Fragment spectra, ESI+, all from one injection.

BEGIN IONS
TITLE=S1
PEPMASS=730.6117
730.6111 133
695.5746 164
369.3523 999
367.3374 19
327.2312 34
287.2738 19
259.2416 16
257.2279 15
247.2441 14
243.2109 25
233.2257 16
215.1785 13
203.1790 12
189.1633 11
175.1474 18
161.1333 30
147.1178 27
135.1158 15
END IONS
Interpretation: Probably CE 22:6;O, C49H76O3, as [M+NH4]+. Confidence 0.85. Observed at 9.2 min.
Peak formulas, by exact mass: m/z 369.3523 C27H45+; m/z 695.5746 C49H75O2+; m/z 730.6111 precursor

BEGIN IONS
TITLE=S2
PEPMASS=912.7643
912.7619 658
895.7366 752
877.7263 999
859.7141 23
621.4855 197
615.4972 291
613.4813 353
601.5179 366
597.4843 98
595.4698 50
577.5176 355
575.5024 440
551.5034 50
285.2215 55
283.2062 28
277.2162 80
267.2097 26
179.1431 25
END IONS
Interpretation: Best ion formula, uncertain: C57H102NO7+. Observed at 9.2 min.
Peak formulas, by exact mass: m/z 277.2162 C18H29O2+; m/z 285.2215 C20H29O+; m/z 551.5034 C35H67O4+; m/z 575.5024 C37H67O4+; m/z 577.5176 C37H69O4+; m/z 595.4698 C39H63O4+; m/z 601.5179 C39H69O4+; m/z 613.4813 C39H65O5+; m/z 615.4972 C39H67O5+; m/z 877.7263 C57H97O6+; m/z 895.7366 C57H99O7+; m/z 912.7619 precursor

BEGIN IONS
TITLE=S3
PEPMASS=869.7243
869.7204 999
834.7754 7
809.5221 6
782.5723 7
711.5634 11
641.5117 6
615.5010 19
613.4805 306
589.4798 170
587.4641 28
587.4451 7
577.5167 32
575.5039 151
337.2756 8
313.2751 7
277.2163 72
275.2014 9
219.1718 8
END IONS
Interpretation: Best ion formula, uncertain: C55H97O7+. Observed at 9.3 min.
Peak formulas, by exact mass: m/z 277.2163 C18H29O2+; m/z 575.5039 C37H67O4+; m/z 613.4805 C39H65O5+; m/z 615.5010 C39H67O5+; m/z 869.7204 precursor

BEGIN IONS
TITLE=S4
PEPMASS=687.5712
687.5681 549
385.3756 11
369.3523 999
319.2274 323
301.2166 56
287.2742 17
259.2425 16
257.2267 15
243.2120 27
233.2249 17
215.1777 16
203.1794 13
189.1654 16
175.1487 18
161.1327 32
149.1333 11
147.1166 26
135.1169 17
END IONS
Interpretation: A weak lead: CE 20:5;O, C47H74O3, [M+H]+. Another ion of the same compound would help confirm this. Confidence 0.51. Observed at 9.4 min.
Peak formulas, by exact mass: m/z 301.2166 C20H29O2+; m/z 319.2274 C20H31O3+; m/z 369.3523 C27H45+; m/z 687.5681 precursor

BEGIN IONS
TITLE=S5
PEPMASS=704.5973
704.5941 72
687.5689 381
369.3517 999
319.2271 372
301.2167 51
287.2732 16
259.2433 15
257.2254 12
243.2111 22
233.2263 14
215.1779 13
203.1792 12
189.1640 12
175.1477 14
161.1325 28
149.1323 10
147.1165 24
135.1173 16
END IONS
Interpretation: Probably CE 20:5;O, C47H74O3, as [M+NH4]+. Confidence 0.88. Observed at 9.4 min.
Peak formulas, by exact mass: m/z 301.2167 C20H29O2+; m/z 319.2271 C20H31O3+; m/z 369.3517 C27H45+; m/z 687.5689 C47H75O3+; m/z 704.5941 precursor

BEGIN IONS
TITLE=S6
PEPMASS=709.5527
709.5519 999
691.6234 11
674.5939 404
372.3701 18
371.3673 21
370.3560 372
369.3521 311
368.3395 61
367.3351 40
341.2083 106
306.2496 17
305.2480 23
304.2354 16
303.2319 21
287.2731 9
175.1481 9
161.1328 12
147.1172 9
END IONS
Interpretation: Composition C47H74NaO3+; not identified further. Likely class: Steroids and steroid derivatives. Another ion of the same compound would help confirm this. Confidence 0.97. Observed at 9.4 min.
Peak formulas, by exact mass: m/z 305.2480 C20H33O2+; m/z 341.2083 C20H30NaO3+; m/z 709.5519 precursor

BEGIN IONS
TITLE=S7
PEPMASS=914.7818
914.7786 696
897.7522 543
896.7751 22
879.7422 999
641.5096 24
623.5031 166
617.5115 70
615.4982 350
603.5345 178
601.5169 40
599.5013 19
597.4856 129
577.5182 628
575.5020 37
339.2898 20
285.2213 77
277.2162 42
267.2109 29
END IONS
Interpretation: Best ion formula, uncertain: C57H104NO7+. Observed at 9.5 min.
Peak formulas, by exact mass: m/z 277.2162 C18H29O2+; m/z 285.2213 C20H29O+; m/z 577.5182 C37H69O4+; m/z 597.4856 C39H65O4+; m/z 601.5169 C39H69O4+; m/z 603.5345 C39H71O4+; m/z 615.4982 C39H67O5+; m/z 879.7422 C57H99O6+; m/z 897.7522 C57H101O7+; m/z 914.7786 precursor

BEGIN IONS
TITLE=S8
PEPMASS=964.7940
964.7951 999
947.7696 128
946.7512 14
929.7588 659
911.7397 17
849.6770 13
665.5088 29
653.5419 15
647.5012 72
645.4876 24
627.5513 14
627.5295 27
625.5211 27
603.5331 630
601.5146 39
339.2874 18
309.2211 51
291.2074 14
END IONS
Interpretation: Best ion formula, uncertain: C61H106NO7+. Observed at 9.5 min.
Peak formulas, by exact mass: m/z 309.2211 C22H29O+; m/z 603.5331 C39H71O4+; m/z 625.5211 C41H69O4+; m/z 647.5012 C43H67O4+; m/z 929.7588 C61H101O6+; m/z 947.7696 C61H103O7+; m/z 964.7951 precursor

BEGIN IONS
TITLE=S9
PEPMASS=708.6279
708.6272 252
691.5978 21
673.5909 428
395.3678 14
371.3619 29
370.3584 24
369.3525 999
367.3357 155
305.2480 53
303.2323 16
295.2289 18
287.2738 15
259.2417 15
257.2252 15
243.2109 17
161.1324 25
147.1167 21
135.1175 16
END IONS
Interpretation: [M+NH4]+ of C47H78O3; a weak lead is CCCc1oc(CCCCCCCCCCC(=O)OC2CCC3(C)C(=CCC4C3CCC3(C)C(C(C)CCCC(C)C)CCC43)C2)c(C)c1C or something close to it. Likely class: Steroids and steroid derivatives. Confidence 0.52. Observed at 9.5 min.
Peak formulas, by exact mass: m/z 305.2480 C20H33O2+; m/z 367.3357 C27H43+; m/z 369.3525 C27H45+; m/z 673.5909 C47H77O2+; m/z 708.6272 precursor

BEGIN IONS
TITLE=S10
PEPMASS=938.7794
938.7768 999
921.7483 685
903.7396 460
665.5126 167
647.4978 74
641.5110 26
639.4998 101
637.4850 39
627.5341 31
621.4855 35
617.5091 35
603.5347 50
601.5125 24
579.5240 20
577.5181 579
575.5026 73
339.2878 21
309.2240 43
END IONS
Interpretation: Best ion formula, uncertain: C59H104NO7+. A better scan would help confirm this. Observed at 9.5 min.

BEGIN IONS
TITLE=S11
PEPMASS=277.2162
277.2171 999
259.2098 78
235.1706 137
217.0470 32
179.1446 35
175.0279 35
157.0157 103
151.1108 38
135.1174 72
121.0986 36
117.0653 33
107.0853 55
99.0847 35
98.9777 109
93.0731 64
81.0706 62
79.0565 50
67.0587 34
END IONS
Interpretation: Composition C18H29O2+; not identified further. Observed at 9.5 min.

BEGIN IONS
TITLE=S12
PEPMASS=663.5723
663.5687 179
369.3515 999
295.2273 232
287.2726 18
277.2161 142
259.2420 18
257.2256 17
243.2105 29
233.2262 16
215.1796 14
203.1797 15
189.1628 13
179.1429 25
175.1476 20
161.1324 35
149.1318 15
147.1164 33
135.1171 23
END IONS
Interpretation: Ion C45H75O3+, likely [M+H]+ of C45H74O3; structure open. Likely class: Steroids and steroid derivatives. Confidence 1.00. Observed at 9.5 min.
Peak formulas, by exact mass: m/z 277.2161 C18H29O2+; m/z 295.2273 C18H31O3+; m/z 369.3515 C27H45+; m/z 663.5687 precursor
Possible structures for C45H74O3 [M+H]+ (probability): 14% CCCCCc1oc(CCCCCCC(=O)OC2CCC3(C)C(=CCC4C3CCC3(C)C(C(C)CCCC(C)C)CCC43)C2)c(C)c1C; 86% other

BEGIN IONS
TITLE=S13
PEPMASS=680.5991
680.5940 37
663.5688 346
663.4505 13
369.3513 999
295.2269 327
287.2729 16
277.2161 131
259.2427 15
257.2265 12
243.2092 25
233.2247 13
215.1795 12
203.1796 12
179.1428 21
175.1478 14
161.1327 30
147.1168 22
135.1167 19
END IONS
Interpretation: [M+NH4]+ of C45H74O3; a weak lead is CCCc1oc(CCCCCCCCC(=O)OC2CCC3(C)C(=CCC4C3CCC3(C)C(C(C)CCCC(C)C)CCC43)C2)c(C)c1C or something close to it. Likely class: Steroids and steroid derivatives. Confidence 0.53. Observed at 9.5 min.
Peak formulas, by exact mass: m/z 277.2161 C18H29O2+; m/z 295.2269 C18H31O3+; m/z 369.3513 C27H45+; m/z 663.5688 C45H75O3+; m/z 680.5940 precursor
Possible structures for C45H74O3 [M+NH4]+ (probability): 14% CCCCCc1oc(CCCCCCC(=O)OC2CCC3(C)C(=CCC4C3CCC3(C)C(C(C)CCCC(C)C)CCC43)C2)c(C)c1C; 10% CCCc1oc(CCCCCCCCC(=O)OC2CCC3(C)C(=CCC4C3CCC3(C)C(C(C)CCCC(C)C)CCC43)C2)c(C)c1C; 76% other

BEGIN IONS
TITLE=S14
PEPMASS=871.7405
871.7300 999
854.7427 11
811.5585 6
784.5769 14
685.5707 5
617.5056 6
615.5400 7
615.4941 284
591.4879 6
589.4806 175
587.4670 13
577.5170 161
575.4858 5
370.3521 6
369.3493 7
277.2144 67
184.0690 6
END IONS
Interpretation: Best ion formula, uncertain: C55H99O7+. Another ion of the same compound would help confirm this. Observed at 9.5 min.

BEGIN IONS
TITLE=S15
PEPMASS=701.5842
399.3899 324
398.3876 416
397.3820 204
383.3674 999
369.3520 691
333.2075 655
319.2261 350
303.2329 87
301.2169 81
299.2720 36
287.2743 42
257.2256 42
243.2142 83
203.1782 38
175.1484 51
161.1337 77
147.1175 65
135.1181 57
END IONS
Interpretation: Best ion formula, uncertain: C48H77O3+. Another ion of the same compound would help confirm this. Confidence 0.52. Observed at 9.6 min.
Peak formulas, by exact mass: m/z 135.1181 C10H15+; m/z 147.1175 C11H15+; m/z 161.1337 C12H17+; m/z 175.1484 C13H19+; m/z 257.2256 C19H29+; m/z 287.2743 C21H35+; m/z 301.2169 C20H29O2+; m/z 303.2329 C20H31O2+; m/z 319.2261 C20H31O3+; m/z 369.3520 C27H45+; m/z 383.3674 C28H47+; m/z 397.3820 C29H49+

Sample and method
Sample metadata: method: reversed phase LC-QTOF; run type: pooled QC
Project: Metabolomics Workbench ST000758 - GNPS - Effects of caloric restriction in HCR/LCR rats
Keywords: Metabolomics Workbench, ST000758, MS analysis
